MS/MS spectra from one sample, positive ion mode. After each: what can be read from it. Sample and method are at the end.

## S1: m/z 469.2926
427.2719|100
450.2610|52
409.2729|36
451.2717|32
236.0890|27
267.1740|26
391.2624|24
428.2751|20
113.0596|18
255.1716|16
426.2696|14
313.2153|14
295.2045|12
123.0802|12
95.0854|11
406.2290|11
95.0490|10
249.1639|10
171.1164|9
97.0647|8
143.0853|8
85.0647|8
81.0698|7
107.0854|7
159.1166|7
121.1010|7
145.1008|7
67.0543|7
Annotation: Low-mass fragments fit 171.1164 C13H15+, 159.1166 C12H15+, 145.1008 C11H13+, 143.0853 C11H11+, 123.0802 C8H11O+, 113.0596 C6H9O2+, 107.0854 C8H11+, 97.0647 C6H9O+, 95.0854 C7H11+, 95.0490 C6H7O+, 85.0647 C5H9O+, 81.0698 C6H9+, 67.0543 C5H7+. It comes off at 5.5 min.

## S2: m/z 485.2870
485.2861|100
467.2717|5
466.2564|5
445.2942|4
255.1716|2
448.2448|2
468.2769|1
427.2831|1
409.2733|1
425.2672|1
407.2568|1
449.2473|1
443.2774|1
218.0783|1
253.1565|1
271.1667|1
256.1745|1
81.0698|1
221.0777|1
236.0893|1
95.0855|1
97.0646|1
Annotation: Ion C27H42NaO6+, likely [M+Na]+ of C27H42O6; structure open. This scan alone may not settle the call. It comes off at 5.6 min.
Assigned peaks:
- 485.2861 = C27H42NaO6+ (precursor)
- 445.2942 = C27H41O5+ (loss of HNaO)
- 443.2774 = C25H40NaO5+ (loss of C2H2O)
- 427.2831 = C27H39O4+ (loss of H3NaO2)
- 409.2733 = C27H37O3+ (loss of H5NaO3)
- 407.2568 = C27H35O3+ (loss of H7NaO3)
- 271.1667 = C16H24NaO2+
- 255.1716 = C16H24NaO+
- 253.1565 = C16H22NaO+
- 221.0777 = C10H14NaO4+
- 97.0646 = C6H9O+
- 95.0855 = C7H11+
- 81.0698 = C6H9+

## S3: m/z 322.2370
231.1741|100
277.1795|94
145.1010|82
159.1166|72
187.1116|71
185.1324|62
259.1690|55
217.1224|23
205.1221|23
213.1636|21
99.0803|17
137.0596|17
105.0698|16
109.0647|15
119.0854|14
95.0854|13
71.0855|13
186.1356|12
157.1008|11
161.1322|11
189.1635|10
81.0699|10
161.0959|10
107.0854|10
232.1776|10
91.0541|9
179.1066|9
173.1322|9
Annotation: Tentative composition C19H32NO3+. It comes off at 5.6 min.
Assigned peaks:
- 277.1795 = C17H25O3+ (loss of C2H7N)
- 259.1690 = C17H23O2+ (loss of C2H9NO)
- 231.1741 = C16H23O+ (loss of C3H9NO2)
- 213.1636 = C16H21+
- 205.1221 = C13H17O2+
- 189.1635 = C14H21+
- 179.1066 = C11H15O2+
- 173.1322 = C13H17+
- 161.1322 = C12H17+
- 161.0959 = C11H13O+
- 159.1166 = C12H15+
- 157.1008 = C12H13+
- 145.1010 = C11H13+
- 137.0596 = C8H9O2+
- 119.0854 = C9H11+
- 109.0647 = C7H9O+
- 107.0854 = C8H11+
- 105.0698 = C8H9+
- 99.0803 = C6H11O+
- 95.0854 = C7H11+
- 91.0541 = C7H7+
- 81.0699 = C6H9+
- 71.0855 = C5H11+

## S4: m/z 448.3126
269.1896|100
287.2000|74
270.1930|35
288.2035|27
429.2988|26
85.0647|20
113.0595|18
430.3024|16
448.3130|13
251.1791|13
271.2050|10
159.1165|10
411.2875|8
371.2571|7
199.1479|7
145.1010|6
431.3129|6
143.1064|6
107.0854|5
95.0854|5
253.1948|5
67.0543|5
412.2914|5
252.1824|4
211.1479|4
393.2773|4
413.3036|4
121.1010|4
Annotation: Tentative composition C27H43O5+. The selected precursor is its M+1 isotope peak. It comes off at 5.6 min.

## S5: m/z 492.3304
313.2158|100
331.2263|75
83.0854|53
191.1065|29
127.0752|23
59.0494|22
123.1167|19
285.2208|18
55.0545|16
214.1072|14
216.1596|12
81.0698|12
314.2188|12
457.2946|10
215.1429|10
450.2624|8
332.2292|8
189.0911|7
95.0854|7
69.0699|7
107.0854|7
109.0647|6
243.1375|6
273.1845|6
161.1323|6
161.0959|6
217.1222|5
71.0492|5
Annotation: Tentative composition C28H46NO6+. This scan alone may not settle the call. It comes off at 5.6 min.
Assigned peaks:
- 457.2946 = C28H41O5+ (loss of H2O + NH3)
- 331.2263 = C21H31O3+
- 313.2158 = C21H29O2+
- 285.2208 = C20H29O+
- 273.1845 = C18H25O2+
- 243.1375 = C16H19O2+
- 217.1222 = C14H17O2+
- 216.1596 = C11H22NO3+
- 215.1429 = C15H19O+
- 214.1072 = C10H16NO4+
- 191.1065 = C12H15O2+
- 189.0911 = C12H13O2+
- 161.1323 = C12H17+
- 161.0959 = C11H13O+
- 127.0752 = C7H11O2+
- 123.1167 = C9H15+
- 109.0647 = C7H9O+
- 107.0854 = C8H11+
- 95.0854 = C7H11+
- 83.0854 = C6H11+
- 81.0698 = C6H9+
- 71.0492 = C4H7O+
- 69.0699 = C5H9+
- 59.0494 = C3H7O+
- 55.0545 = C4H7+

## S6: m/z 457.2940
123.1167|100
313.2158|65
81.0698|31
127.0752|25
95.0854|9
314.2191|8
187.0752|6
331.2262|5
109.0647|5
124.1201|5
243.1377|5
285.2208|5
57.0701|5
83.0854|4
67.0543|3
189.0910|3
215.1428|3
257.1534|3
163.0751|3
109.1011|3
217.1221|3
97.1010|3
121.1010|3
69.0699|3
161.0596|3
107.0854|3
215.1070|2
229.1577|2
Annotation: Tentative composition C28H41O5+. It comes off at 5.6 min.
Assigned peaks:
- 331.2262 = C21H31O3+
- 313.2158 = C21H29O2+
- 285.2208 = C20H29O+
- 243.1377 = C16H19O2+
- 187.0752 = C12H11O2+
- 127.0752 = C7H11O2+
- 123.1167 = C9H15+
- 109.0647 = C7H9O+
- 95.0854 = C7H11+
- 83.0854 = C6H11+
- 81.0698 = C6H9+
- 57.0701 = C4H9+

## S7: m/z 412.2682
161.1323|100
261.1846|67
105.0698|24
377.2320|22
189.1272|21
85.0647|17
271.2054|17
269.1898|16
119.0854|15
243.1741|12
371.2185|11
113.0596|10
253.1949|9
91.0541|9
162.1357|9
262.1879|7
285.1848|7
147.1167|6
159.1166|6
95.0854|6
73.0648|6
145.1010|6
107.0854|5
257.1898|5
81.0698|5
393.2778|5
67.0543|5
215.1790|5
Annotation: Tentative composition C22H38NO6+. This scan alone may not settle the call. It comes off at 5.6 min.
Assigned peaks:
- 377.2320 = C22H33O5+ (loss of H2O + NH3)
- 285.1848 = C19H25O2+
- 271.2054 = C19H27O+
- 269.1898 = C19H25O+
- 261.1846 = C17H25O2+
- 253.1949 = C19H25+
- 215.1790 = C16H23+
- 189.1272 = C13H17O+
- 161.1323 = C12H17+
- 159.1166 = C12H15+
- 147.1167 = C11H15+
- 145.1010 = C11H13+
- 119.0854 = C9H11+
- 113.0596 = C6H9O2+
- 107.0854 = C8H11+
- 105.0698 = C8H9+
- 95.0854 = C7H11+
- 91.0541 = C7H7+
- 85.0647 = C5H9O+
- 81.0698 = C6H9+
- 73.0648 = C4H9O+
- 67.0543 = C5H7+

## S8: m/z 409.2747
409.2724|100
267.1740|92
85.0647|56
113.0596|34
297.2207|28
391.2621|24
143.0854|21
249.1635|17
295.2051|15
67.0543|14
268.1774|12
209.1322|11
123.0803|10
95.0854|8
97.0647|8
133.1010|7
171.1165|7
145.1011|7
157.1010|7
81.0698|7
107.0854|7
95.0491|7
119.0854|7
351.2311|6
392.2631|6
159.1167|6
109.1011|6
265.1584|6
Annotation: Tentative composition C27H37O3+. It comes off at 5.6 min.
Assigned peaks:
- 409.2724 = C27H37O3+ (precursor)
- 391.2621 = C27H35O2+ (loss of H2O)
- 351.2311 = C24H31O2+ (loss of C3H6O)
- 297.2207 = C21H29O+
- 295.2051 = C21H27O+
- 267.1740 = C19H23O+
- 265.1584 = C19H21O+
- 249.1635 = C19H21+
- 209.1322 = C16H17+
- 171.1165 = C13H15+
- 159.1167 = C12H15+
- 157.1010 = C12H13+
- 145.1011 = C11H13+
- 143.0854 = C11H11+
- 133.1010 = C10H13+
- 123.0803 = C8H11O+
- 119.0854 = C9H11+
- 113.0596 = C6H9O2+
- 109.1011 = C8H13+
- 107.0854 = C8H11+
- 97.0647 = C6H9O+
- 95.0854 = C7H11+
- 95.0491 = C6H7O+
- 85.0647 = C5H9O+
- 81.0698 = C6H9+
- 67.0543 = C5H7+

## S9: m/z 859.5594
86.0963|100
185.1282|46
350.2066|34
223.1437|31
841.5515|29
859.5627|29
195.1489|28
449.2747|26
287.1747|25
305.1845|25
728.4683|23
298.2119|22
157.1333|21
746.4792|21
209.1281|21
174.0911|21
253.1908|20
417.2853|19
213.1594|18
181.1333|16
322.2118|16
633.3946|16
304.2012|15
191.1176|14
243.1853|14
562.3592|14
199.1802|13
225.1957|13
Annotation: Low-mass fragments fit 157.1333 C8H17N2O+, 86.0963 C5H12N+. Possible markers: 86.0963 (leucine or isoleucine immonium). It comes off at 5.6 min.

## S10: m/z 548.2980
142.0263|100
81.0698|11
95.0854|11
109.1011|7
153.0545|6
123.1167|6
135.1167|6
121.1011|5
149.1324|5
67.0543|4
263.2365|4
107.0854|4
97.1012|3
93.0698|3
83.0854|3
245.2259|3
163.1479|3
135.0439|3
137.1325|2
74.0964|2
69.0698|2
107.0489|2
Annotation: [M+H]+ of C26H46NO9P; best candidate, uncertain: AKML D, CC1CCCC=CCCCCCCCCC(O)C(O)C2OC2C(OP(=O)(O)OCCN)CC=CC(=O)O1. It comes off at 5.6 min.
Candidates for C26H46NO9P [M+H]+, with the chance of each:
- AKML D, CC1CCCC=CCCCCCCCCC(O)C(O)C2OC2C(OP(=O)(O)OCCN)CC=CC(=O)O1 0.67
- none of these 0.33
Assigned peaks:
- 263.2365 = C18H31O+
- 153.0545 = C8H9O3+
- 149.1324 = C11H17+
- 142.0263 = C2H9NO4P+
- 135.1167 = C10H15+
- 123.1167 = C9H15+
- 109.1011 = C8H13+
- 95.0854 = C7H11+
- 81.0698 = C6H9+
- 67.0543 = C5H7+

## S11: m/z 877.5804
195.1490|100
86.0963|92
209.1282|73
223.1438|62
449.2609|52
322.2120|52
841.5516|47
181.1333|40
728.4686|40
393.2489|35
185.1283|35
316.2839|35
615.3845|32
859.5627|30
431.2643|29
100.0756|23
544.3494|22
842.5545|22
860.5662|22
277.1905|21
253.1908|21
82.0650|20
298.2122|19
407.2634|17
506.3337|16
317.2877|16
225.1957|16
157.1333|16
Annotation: Low-mass fragments fit 157.1333 C8H17N2O+, 100.0756 C5H10NO+, 86.0963 C5H12N+, 82.0650 C5H8N+. Possible markers: 86.0963 (leucine or isoleucine immonium). It comes off at 5.6 min.

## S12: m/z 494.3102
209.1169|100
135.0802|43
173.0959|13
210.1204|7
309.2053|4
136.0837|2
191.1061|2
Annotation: [M+NH4]+ of C27H40O7, probably CCCCOCCOCC(O)COc1ccc(C(C)(C)c2ccc(OCC(O)CO)cc2)cc1. Likely class: Benzene and substituted derivatives. It comes off at 5.6 min.
Candidates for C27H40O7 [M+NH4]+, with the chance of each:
- CCCCOCCOCC(O)COc1ccc(C(C)(C)c2ccc(OCC(O)CO)cc2)cc1 0.78
- none of these 0.22
Assigned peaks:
- 209.1169 = C12H17O3+ from *C(C)(C)c1ccc(OCC(O)CO)cc1
- 173.0959 = C12H13O+
- 135.0802 = C9H11O+

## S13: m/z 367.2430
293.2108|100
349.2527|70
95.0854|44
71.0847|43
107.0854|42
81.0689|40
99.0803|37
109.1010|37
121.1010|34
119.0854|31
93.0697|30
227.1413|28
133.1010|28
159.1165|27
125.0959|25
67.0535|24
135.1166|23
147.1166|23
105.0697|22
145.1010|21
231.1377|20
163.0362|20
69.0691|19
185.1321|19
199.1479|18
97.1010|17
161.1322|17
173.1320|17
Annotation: Low-mass fragments fit 173.1320 C13H17+, 161.1322 C12H17+, 159.1165 C12H15+, 147.1166 C11H15+, 145.1010 C11H13+, 135.1166 C10H15+, 133.1010 C10H13+, 125.0959 C8H13O+, 119.0854 C9H11+, 109.1010 C8H13+, 107.0854 C8H11+, 105.0697 C8H9+, 99.0803 C6H11O+, 97.1010 C7H13+, 95.0854 C7H11+, 93.0697 C7H9+. It comes off at 5.6 min.

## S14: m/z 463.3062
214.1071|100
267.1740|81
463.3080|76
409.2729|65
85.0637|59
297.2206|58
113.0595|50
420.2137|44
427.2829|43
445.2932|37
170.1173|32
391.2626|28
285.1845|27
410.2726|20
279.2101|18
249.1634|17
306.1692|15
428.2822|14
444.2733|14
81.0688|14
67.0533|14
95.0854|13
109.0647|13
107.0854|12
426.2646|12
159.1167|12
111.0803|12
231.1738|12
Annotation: Low-mass fragments fit 170.1173 C9H16NO2+, 159.1167 C12H15+, 113.0595 C6H9O2+, 111.0803 C7H11O+, 109.0647 C7H9O+, 107.0854 C8H11+, 95.0854 C7H11+. It comes off at 5.7 min.

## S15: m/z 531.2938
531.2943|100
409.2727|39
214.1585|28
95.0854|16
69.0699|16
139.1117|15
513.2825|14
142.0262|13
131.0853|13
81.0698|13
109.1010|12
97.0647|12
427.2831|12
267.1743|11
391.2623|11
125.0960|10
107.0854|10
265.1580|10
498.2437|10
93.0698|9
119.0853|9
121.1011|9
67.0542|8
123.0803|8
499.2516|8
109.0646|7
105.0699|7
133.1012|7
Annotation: Tentative composition C30H43O8+. It comes off at 5.7 min.
Assigned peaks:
- 531.2943 = C30H43O8+ (precursor)
- 513.2825 = C30H41O7+ (loss of H2O)
- 427.2831 = C27H39O4+
- 409.2727 = C27H37O3+
- 391.2623 = C27H35O2+
- 267.1743 = C19H23O+
- 265.1580 = C19H21O+
- 142.0262 = C6H6O4+•
- 139.1117 = C9H15O+
- 133.1012 = C10H13+
- 131.0853 = C10H11+
- 125.0960 = C8H13O+
- 123.0803 = C8H11O+
- 119.0853 = C9H11+
- 109.1010 = C8H13+
- 109.0646 = C7H9O+
- 107.0854 = C8H11+
- 105.0699 = C8H9+
- 97.0647 = C6H9O+
- 95.0854 = C7H11+
- 93.0698 = C7H9+
- 81.0698 = C6H9+
- 69.0699 = C5H9+
- 67.0542 = C5H7+

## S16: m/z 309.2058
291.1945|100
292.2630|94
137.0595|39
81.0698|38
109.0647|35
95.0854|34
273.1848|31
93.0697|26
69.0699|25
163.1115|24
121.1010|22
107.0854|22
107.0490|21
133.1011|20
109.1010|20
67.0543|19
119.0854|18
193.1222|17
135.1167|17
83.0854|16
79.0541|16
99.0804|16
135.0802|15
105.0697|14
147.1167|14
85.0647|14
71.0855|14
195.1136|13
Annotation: A weak lead: FA 18:4;O2, C18H28O4, [M+H]+. It comes off at 5.7 min.
Assigned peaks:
- 291.1945 = C18H27O3+ (loss of H2O)
- 273.1848 = C18H25O2+ (loss of 2 H2O)
- 193.1222 = C12H17O2+
- 163.1115 = C11H15O+
- 147.1167 = C11H15+
- 137.0595 = C8H9O2+
- 135.1167 = C10H15+
- 135.0802 = C9H11O+
- 133.1011 = C10H13+
- 119.0854 = C9H11+
- 109.1010 = C8H13+
- 109.0647 = C7H9O+
- 107.0854 = C8H11+
- 107.0490 = C7H7O+
- 105.0697 = C8H9+
- 99.0804 = C6H11O+
- 95.0854 = C7H11+
- 93.0697 = C7H9+
- 85.0647 = C5H9O+
- 83.0854 = C6H11+
- 81.0698 = C6H9+
- 79.0541 = C6H7+
- 71.0855 = C5H11+
- 69.0699 = C5H9+
- 67.0543 = C5H7+

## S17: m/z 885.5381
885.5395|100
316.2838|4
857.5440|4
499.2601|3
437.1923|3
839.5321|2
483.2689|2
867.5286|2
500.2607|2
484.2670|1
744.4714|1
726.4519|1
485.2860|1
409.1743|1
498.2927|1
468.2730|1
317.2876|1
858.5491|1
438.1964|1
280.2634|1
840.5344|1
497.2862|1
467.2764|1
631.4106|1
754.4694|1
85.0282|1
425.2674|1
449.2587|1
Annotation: Neutral losses: H2O to 867.5286, CO to 857.5440, CH2O2 to 839.5321. Low-mass fragments fit 85.0282 C4H5O2+. It comes off at 5.7 min.

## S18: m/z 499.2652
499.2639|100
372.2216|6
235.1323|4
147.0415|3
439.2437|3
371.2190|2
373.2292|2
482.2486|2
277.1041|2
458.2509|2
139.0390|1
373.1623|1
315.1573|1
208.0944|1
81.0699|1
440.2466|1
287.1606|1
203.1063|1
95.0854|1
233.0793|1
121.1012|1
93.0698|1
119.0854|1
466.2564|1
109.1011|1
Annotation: Tentative composition C27H40NaO7+. This scan alone may not settle the call. It comes off at 5.7 min.
Assigned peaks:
- 499.2639 = C27H40NaO7+ (precursor)
- 439.2437 = C25H36NaO5+ (loss of C2H4O2)
- 373.1623 = C19H26NaO6+
- 371.2190 = C21H32NaO4+
- 315.1573 = C17H24NaO4+
- 287.1606 = C16H24NaO3+
- 277.1041 = C13H18NaO5+
- 235.1323 = C14H19O3+
- 203.1063 = C13H15O2+
- 147.0415 = C7H8NaO2+
- 139.0390 = C7H7O3+
- 119.0854 = C9H11+
- 109.1011 = C8H13+
- 95.0854 = C7H11+
- 93.0698 = C7H9+
- 81.0699 = C6H9+

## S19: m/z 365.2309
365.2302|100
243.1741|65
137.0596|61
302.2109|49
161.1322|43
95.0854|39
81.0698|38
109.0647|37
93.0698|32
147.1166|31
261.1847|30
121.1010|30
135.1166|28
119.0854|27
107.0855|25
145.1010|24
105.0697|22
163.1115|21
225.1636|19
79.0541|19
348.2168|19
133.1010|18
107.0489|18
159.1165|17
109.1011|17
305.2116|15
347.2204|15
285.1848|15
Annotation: Ion C21H33O5+, likely [M+H]+ of C21H32O5; structure open. This scan alone may not settle the call. It comes off at 5.7 min.
Assigned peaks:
- 365.2302 = C21H33O5+ (precursor)
- 347.2204 = C21H31O4+ (loss of H2O)
- 305.2116 = C19H29O3+ (loss of C2H4O2)
- 285.1848 = C19H25O2+ (loss of C2H8O3)
- 261.1847 = C17H25O2+
- 243.1741 = C17H23O+
- 163.1115 = C11H15O+
- 161.1322 = C12H17+
- 159.1165 = C12H15+
- 147.1166 = C11H15+
- 145.1010 = C11H13+
- 137.0596 = C8H9O2+
- 135.1166 = C10H15+
- 133.1010 = C10H13+
- 119.0854 = C9H11+
- 109.1011 = C8H13+
- 109.0647 = C7H9O+
- 107.0855 = C8H11+
- 107.0489 = C7H7O+
- 105.0697 = C8H9+
- 95.0854 = C7H11+
- 93.0698 = C7H9+
- 81.0698 = C6H9+
- 79.0541 = C6H7+

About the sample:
Source: Alternaria
Mass spectrometer: Q Exactive
Sample: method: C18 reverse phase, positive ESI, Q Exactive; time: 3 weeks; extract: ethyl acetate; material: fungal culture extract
Project: Chemical and Genetic Fungal Diversity
Accession: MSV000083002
